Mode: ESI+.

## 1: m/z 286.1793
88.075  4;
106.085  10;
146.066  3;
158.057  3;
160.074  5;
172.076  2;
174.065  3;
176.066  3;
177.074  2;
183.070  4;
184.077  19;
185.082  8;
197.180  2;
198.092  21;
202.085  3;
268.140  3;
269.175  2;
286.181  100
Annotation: Not annotated. Observed at 323 s.

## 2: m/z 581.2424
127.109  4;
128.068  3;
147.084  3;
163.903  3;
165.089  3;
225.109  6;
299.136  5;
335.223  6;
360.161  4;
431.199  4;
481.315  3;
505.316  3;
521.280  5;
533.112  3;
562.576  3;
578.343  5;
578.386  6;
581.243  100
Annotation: Ion formula C33H35FN2NaO5+; adduct and structure open. Another ion of the same compound would help confirm this. Observed at 324 s.

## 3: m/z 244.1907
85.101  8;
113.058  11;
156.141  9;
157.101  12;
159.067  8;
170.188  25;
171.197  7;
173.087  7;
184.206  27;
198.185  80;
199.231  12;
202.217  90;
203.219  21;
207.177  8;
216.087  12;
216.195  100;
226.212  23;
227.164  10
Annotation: Mass differences fit NH3 to 227.164, CO to 216.195, CH2O2 to 198.185. Small ions: 85.101 C6H13+. Observed at 325 s.

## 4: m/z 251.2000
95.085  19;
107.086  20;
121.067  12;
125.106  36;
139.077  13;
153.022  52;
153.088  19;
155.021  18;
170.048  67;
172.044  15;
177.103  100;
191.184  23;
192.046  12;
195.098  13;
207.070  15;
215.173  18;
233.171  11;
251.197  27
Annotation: Tentative composition C16H27O2+. A better scan would help confirm this. Much of the strong signal is not assigned to this ion. Observed at 326 s.

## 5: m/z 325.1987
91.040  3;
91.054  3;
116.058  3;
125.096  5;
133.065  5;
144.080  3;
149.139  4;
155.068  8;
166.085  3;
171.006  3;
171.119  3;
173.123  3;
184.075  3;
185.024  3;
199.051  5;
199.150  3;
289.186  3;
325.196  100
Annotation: Small ions: 149.139 C5H17N4O+, 144.080 C10H10N+, 125.096 C8H13O+, 91.054 C7H7+. Often a marker: 91.054 (benzyl or tropylium); isomers are possible. Observed at 336 s.

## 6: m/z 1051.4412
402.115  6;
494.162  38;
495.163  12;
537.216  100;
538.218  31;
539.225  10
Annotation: Tentative composition C62H62F2N4NaO8+. Another ion of the same compound would help confirm this. Much of the strong signal is not assigned to this ion. Observed at 353 s.

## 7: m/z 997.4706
320.145  4;
338.156  16 [C18H22F2NO3+];
380.202  47;
381.206  13;
406.182  14;
407.185  5;
499.240  100;
500.242  34;
501.245  4
Annotation: Likely formula C31H31FN2O3 ([2M+H]+, ion C62H63F2N4O6+). Another ion of the same compound would help confirm this. (p = 0.71). Observed at 361 s.

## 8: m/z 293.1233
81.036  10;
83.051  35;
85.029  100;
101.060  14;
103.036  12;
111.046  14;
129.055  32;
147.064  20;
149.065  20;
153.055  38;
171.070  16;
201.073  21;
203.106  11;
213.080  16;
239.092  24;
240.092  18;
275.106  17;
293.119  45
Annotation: Tentative composition C12H21O8+. Observed at 364 s.

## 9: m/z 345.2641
81.071  9 [C6H9+];
93.072  9;
95.081  8;
97.065  14 [C6H9O+];
97.101  8 [C7H13+];
111.118  12 [C8H15+];
135.116  14;
136.118  13;
139.112  94 [C9H15O+];
140.115  10;
152.812  8;
153.127  99 [C10H17O+ loss of C9H20O4];
157.124  73;
158.123  10;
171.137  100 [C10H19O2+ loss of C9H18O3];
172.143  10;
264.284  8;
343.212  9
Annotation: Likely formula C19H36O5 ([M+H]+, ion C19H37O5+). (p = 0.81). Observed at 367 s.

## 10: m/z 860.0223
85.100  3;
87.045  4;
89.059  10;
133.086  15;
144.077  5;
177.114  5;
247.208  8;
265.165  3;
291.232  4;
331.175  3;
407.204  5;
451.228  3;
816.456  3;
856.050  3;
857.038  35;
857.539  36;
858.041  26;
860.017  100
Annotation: Small ions: 144.077 C5H10N3O2+, 133.086 C6H13O3+, 89.059 C4H9O2+. Often a marker: 133.086 (polyethylene glycol unit), 89.059 (polyethylene glycol unit); isomers are possible. Observed at 377 s.

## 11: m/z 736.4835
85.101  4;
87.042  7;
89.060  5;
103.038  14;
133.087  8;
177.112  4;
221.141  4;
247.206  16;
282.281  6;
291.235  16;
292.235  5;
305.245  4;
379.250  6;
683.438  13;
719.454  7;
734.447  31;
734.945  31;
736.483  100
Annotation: Likely formula C37H66O13 ([M+NH4]+, ion C37H70NO13+). Observed at 388 s.

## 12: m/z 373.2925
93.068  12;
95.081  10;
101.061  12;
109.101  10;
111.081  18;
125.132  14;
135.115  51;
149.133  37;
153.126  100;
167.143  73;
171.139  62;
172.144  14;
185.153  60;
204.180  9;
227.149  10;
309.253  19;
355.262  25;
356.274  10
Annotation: Small ions: 167.143 C11H19O+, 125.132 C9H17+, 109.101 C8H13+. Observed at 401 s.

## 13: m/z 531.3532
81.069  7;
95.086  9 [C7H11+];
135.117  39 [C10H15+];
137.132  75 [C10H17+];
138.136  7;
153.127  72 [C10H17O+];
154.131  8;
155.143  6 [C10H19O+];
161.133  35 [C12H17+];
171.138  100 [C10H19O2+];
172.141  11;
179.143  70 [C12H19O+];
180.146  9;
189.148  68 [C10H21O3+];
190.150  9;
197.154  44 [C12H21O2+];
198.159  6;
385.295  12 [C22H41O5+ loss of C6H10O4]
Annotation: Likely formula C28H50O9 ([M+H]+, ion C28H51O9+). Class: Fatty Acyls. (p = 0.94). Observed at 405 s.
Candidates for C28H50O9 [M+H]+, with the chance of each: 0.30 CCCCCCC=CCC(CC(=O)OC(CCCCCCC)CC(=O)O)OC1OC(C)C(O)C(O)C1O; 0.05 CCCCCCC=CCC(CC(=O)O)OC(=O)CC(CCCCCCC)OC1OC(C)C(O)C(O)C1O (in silico); 0.65 none of these

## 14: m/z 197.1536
79.054  5 [C6H7+ loss of C6H14O2];
81.069  28;
91.051  5;
95.084  22;
96.088  8;
97.062  7;
105.046  10;
109.106  27;
119.086  16;
133.107  8;
135.115  7;
137.132  100 [C10H17+ loss of C2H4O2];
138.133  12;
161.133  28 [C12H17+ loss of 2 H2O];
169.164  6;
179.142  61 [C12H19O+ loss of H2O];
180.140  5
Annotation: Ion formula C12H21O2+; adduct and structure open. A better scan would help confirm this. (p = 0.98). Observed at 405 s.

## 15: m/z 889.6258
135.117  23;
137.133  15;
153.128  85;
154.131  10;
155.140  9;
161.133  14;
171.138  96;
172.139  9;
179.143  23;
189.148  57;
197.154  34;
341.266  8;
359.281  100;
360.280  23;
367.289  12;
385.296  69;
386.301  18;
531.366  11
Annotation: Small ions: 171.138 C10H19O2+, 161.133 C12H17+, 135.117 C10H15+. Observed at 407 s.

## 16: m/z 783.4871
365.195  4 [C20H29O6+];
381.261  16 [C20H38NaO5+];
382.262  5;
425.216  100;
426.222  26
Annotation: Tentative composition C40H72NaO13+. Another ion of the same compound would help confirm this. (p = 0.63). Observed at 410 s.

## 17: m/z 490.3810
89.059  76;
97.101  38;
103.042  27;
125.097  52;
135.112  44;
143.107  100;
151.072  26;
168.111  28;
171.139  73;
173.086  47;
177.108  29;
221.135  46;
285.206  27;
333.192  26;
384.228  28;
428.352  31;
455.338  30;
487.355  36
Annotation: Small ions: 135.112 C5H15N2O2+, 97.101 C7H13+, 89.059 C4H9O2+. Often a marker: 89.059 (polyethylene glycol unit); isomers are possible. Observed at 445 s.

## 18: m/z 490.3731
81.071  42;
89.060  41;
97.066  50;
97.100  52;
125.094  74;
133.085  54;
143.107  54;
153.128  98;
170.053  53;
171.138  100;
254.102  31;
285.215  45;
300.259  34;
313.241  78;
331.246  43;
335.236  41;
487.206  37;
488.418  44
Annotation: Tentative composition C26H52NO7+. Another ion of the same compound would help confirm this. Observed at 447 s.

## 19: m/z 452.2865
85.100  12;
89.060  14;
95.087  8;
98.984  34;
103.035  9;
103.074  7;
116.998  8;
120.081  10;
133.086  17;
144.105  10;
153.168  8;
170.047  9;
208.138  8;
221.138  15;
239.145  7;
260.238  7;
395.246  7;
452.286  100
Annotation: Small ions: 133.086 C6H13O3+, 120.081 C8H10N+. Often a marker: 133.086 (polyethylene glycol unit), 120.081 (phenylalanine immonium); isomers are possible. Observed at 448 s.

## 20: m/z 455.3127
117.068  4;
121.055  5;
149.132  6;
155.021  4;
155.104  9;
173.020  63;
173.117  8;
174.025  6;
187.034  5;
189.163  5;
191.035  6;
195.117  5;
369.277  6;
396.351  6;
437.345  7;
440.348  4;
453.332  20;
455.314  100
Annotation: Small ions: 173.117 C9H17O3+, 149.132 C11H17+. Observed at 465 s.

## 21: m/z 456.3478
109.102  12 [C8H13+];
120.080  49 [C8H10N+];
135.117  22 [C10H15+];
149.056  6;
149.095  12 [C10H13O+];
165.091  49 [C10H13O2+];
166.086  100 [C9H12NO2+];
167.087  9;
174.123  7;
187.036  16;
203.179  7 [C15H23+];
291.275  6;
413.340  14 [C28H45O2+ loss of HNCO];
439.367  7;
440.350  6;
441.335  35;
453.335  9;
454.335  12
Annotation: Likely formula C29H45NO3 ([M+H]+, ion C29H46NO3+). (p = 0.81). Observed at 472 s.

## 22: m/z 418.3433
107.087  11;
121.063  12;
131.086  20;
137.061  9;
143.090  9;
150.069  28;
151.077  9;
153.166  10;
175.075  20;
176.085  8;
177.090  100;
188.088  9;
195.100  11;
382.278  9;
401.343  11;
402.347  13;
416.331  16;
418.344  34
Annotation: Small ions: 131.086 C10H11+. Candidate ion formulas, none certain: C25H44N3O2+ 0.10. Observed at 497 s.

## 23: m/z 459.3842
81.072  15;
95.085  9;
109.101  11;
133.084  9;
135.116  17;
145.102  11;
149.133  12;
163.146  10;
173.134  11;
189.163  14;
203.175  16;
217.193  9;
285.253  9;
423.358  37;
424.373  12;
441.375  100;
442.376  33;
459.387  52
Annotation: Small ions: 109.101 C8H13+, 95.085 C7H11+. Observed at 499 s.

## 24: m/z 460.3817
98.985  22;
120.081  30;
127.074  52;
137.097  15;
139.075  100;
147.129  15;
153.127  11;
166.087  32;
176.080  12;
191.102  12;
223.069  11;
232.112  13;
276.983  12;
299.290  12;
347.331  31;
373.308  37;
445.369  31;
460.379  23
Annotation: Small ions: 153.127 C10H17O+, 139.075 C8H11O2+, 120.081 C8H10N+. Often a marker: 120.081 (phenylalanine immonium); isomers are possible. Observed at 513 s.

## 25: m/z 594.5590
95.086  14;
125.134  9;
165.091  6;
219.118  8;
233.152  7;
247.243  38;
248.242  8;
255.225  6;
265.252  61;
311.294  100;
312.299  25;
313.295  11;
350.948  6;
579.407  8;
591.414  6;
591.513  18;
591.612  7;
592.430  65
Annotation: Small ions: 95.086 C7H11+. Observed at 593 s.

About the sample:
Sample origin: Homo sapiens
Acquired on: maXis
Study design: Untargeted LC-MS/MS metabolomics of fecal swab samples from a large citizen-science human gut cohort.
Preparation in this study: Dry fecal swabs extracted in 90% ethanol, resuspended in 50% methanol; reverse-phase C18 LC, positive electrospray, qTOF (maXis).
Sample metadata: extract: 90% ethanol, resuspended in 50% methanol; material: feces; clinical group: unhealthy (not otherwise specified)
Study: AmericanGut3K dataset
